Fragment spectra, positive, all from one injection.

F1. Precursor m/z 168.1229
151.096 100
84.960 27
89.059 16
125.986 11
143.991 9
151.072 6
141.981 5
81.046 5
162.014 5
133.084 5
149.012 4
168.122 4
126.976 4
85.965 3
[M+NH4]+ of C6H14O4, probably Triethylene glycol, OCCOCCOCCO. This scan alone may not settle the call. It comes off at 32 s.
Ranked candidates for C6H14O4 [M+NH4]+: Triethylene glycol, OCCOCCOCCO, p=0.77; not listed, p=0.23
Peak formulas, by exact mass: 89.059: C4H9O2+ (piece *CCOCCO); 151.096: C6H15O4+ (NH3 lost); 168.122: precursor

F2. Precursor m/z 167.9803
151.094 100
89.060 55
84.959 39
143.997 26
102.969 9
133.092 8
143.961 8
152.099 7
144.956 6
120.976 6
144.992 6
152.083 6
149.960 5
Reads as inorganic or metal-containing ion. This scan alone may not settle the call. It comes off at 32 s.

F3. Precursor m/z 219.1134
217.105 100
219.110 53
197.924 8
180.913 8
Tentative composition C12H15N2O2+. This scan alone may not settle the call. It comes off at 51 s.

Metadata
Instrument: maXis
Study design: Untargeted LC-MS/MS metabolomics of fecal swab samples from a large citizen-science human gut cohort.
Run details: run type: blank
Dataset: AmericanGut3K dataset
MassIVE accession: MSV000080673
